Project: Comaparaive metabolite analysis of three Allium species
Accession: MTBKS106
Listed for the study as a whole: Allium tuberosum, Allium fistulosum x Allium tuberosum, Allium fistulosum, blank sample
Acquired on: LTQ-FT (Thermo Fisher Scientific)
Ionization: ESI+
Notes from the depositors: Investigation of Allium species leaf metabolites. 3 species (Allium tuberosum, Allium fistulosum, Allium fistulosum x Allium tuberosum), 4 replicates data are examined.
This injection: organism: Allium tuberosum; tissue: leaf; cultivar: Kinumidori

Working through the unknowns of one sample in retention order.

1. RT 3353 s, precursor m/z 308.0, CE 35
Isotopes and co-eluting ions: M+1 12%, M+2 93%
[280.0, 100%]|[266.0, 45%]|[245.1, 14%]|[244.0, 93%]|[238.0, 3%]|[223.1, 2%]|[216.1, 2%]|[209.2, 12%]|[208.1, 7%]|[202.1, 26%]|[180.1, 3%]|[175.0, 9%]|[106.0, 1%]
Likely inorganic or metal-containing ion. This scan alone may not settle the call.

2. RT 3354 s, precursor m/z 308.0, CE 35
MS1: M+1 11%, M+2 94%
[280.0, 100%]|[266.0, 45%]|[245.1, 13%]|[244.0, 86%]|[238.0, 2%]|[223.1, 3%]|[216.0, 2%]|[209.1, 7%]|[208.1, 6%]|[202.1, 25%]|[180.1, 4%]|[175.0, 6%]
Likely inorganic or metal-containing ion. This scan alone may not settle the call.

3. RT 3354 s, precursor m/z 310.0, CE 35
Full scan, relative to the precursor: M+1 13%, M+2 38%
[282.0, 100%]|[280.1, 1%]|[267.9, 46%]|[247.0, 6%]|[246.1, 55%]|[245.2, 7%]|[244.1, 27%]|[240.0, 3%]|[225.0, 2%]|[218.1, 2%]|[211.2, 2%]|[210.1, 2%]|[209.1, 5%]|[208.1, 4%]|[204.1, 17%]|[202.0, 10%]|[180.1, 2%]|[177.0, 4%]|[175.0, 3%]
Likely inorganic or metal-containing ion. This scan alone may not settle the call.

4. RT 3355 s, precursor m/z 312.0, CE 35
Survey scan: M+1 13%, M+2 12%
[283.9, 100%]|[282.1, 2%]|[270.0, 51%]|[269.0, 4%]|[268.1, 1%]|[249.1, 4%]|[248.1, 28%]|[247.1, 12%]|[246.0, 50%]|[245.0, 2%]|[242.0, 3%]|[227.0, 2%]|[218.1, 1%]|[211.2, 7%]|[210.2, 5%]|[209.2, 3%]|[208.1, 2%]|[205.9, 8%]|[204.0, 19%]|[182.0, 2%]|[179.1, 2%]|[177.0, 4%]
Likely inorganic or metal-containing ion. This scan alone may not settle the call.

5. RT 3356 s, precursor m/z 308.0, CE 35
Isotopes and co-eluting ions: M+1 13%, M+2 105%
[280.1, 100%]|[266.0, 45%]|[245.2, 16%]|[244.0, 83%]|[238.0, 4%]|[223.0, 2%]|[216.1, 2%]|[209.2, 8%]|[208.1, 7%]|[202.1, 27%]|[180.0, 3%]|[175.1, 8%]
Likely inorganic or metal-containing ion. This scan alone may not settle the call.

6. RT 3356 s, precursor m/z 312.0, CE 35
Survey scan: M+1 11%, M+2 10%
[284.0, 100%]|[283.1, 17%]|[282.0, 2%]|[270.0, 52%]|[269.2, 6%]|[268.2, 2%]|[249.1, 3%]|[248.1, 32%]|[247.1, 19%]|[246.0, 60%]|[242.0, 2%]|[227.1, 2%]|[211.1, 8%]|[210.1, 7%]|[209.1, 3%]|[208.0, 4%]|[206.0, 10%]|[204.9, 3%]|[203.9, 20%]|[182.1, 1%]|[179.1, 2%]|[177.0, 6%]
Likely inorganic or metal-containing ion. This scan alone may not settle the call.

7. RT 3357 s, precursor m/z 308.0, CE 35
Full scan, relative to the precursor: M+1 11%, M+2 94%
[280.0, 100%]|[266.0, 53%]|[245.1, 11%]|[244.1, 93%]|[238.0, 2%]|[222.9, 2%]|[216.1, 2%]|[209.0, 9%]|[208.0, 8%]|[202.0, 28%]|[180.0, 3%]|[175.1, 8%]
Likely inorganic or metal-containing ion. This scan alone may not settle the call.

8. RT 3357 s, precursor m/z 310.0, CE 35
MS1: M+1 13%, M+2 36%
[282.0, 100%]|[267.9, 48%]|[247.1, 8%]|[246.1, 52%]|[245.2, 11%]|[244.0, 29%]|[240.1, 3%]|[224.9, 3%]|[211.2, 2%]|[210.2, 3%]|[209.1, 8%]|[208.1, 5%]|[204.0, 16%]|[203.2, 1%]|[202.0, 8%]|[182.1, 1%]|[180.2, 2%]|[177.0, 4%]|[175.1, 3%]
Likely inorganic or metal-containing ion. This scan alone may not settle the call.

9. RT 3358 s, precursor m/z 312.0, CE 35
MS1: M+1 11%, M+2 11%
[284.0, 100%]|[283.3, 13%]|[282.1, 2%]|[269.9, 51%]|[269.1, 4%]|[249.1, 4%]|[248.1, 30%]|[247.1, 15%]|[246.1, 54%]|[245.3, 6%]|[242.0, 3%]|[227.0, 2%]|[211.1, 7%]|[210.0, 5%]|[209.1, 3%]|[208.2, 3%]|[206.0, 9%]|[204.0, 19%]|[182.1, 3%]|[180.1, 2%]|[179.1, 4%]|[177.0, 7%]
Likely inorganic or metal-containing ion. This scan alone may not settle the call.

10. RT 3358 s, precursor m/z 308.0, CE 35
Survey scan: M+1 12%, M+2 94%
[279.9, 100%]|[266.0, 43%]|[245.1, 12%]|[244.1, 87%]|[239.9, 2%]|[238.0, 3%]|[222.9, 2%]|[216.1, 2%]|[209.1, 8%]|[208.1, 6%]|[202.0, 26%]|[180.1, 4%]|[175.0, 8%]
Likely inorganic or metal-containing ion. This scan alone may not settle the call.

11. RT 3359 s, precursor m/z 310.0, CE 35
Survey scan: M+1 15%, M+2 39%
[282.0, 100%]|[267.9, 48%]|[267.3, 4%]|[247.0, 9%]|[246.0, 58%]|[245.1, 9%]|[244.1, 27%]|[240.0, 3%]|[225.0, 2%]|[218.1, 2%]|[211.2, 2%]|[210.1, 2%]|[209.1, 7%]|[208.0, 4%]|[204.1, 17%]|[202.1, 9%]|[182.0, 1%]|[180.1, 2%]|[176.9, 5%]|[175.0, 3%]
Likely inorganic or metal-containing ion. This scan alone may not settle the call.

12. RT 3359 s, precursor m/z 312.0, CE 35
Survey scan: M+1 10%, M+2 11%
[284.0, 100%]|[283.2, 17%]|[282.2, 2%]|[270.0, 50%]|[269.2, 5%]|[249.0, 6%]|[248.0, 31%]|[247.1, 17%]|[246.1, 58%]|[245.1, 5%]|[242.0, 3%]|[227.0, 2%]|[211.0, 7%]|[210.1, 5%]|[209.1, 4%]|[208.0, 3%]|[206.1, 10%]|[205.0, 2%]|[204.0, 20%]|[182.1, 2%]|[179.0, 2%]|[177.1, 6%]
Likely inorganic or metal-containing ion. This scan alone may not settle the call.

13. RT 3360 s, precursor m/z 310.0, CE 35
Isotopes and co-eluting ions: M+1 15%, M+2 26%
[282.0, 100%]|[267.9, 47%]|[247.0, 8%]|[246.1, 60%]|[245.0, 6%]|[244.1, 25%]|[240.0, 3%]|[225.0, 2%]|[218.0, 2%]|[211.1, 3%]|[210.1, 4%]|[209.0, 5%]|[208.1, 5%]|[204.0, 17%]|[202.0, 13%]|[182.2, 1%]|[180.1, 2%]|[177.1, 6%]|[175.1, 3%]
Likely inorganic or metal-containing ion. This scan alone may not settle the call.

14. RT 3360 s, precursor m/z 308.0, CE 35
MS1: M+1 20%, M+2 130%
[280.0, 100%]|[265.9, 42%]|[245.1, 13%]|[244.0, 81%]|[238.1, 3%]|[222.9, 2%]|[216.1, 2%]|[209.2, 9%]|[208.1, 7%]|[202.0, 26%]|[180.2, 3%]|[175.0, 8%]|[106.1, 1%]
Likely inorganic or metal-containing ion. This scan alone may not settle the call.

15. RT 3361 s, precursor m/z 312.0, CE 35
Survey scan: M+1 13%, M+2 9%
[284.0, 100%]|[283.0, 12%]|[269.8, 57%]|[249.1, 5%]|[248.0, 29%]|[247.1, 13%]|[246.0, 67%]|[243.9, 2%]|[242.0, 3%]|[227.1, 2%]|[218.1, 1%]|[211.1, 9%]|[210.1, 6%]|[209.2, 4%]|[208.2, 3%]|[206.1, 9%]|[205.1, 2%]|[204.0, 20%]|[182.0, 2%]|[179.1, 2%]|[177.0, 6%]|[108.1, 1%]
Likely inorganic or metal-containing ion. This scan alone may not settle the call.

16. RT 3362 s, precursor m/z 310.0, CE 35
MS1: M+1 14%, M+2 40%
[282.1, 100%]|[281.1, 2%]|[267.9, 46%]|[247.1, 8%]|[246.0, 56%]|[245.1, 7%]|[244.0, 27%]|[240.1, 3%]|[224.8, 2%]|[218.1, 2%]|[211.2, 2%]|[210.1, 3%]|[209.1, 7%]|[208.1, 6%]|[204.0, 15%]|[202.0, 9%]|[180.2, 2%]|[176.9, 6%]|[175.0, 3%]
Likely inorganic or metal-containing ion. This scan alone may not settle the call.

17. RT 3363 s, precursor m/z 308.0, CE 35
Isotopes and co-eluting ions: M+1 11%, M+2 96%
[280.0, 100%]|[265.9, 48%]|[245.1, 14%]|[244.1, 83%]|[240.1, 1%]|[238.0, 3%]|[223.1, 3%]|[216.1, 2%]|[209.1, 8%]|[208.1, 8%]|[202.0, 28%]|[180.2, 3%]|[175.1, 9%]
Likely inorganic or metal-containing ion. This scan alone may not settle the call.

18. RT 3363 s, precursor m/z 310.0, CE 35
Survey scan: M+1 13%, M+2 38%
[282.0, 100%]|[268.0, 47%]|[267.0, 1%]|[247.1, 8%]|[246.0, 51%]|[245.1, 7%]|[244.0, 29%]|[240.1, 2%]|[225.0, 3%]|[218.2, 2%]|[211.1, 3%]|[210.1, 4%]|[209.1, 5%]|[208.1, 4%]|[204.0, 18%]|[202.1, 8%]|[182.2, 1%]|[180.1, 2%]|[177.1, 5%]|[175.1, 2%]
Likely inorganic or metal-containing ion. This scan alone may not settle the call.

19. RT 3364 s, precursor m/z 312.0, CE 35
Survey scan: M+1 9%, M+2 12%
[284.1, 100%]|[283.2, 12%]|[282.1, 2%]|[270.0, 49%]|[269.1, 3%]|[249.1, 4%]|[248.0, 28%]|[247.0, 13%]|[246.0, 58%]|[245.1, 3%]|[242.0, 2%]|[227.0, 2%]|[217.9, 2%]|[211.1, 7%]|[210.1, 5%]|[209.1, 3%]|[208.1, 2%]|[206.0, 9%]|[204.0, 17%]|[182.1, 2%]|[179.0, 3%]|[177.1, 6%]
Likely inorganic or metal-containing ion. This scan alone may not settle the call.

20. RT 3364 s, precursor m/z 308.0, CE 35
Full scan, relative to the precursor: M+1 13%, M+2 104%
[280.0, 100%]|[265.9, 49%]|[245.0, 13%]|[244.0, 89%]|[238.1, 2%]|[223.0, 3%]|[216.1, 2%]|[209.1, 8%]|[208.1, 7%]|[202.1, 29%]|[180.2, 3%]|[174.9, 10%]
Likely inorganic or metal-containing ion. This scan alone may not settle the call.

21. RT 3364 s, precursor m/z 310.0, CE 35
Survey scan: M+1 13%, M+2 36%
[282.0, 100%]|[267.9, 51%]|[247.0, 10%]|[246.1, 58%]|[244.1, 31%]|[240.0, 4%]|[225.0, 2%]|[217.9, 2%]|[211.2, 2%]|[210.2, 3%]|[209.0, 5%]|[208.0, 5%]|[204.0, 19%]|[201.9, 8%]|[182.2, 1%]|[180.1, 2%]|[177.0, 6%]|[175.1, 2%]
Likely inorganic or metal-containing ion. This scan alone may not settle the call.

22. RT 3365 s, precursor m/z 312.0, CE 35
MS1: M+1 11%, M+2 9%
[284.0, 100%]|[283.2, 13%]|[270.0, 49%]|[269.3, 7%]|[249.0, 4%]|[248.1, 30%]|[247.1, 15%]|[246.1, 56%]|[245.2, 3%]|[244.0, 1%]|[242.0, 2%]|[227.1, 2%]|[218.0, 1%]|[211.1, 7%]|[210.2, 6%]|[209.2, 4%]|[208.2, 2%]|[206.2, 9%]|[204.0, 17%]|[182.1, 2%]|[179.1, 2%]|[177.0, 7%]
Likely inorganic or metal-containing ion. This scan alone may not settle the call.
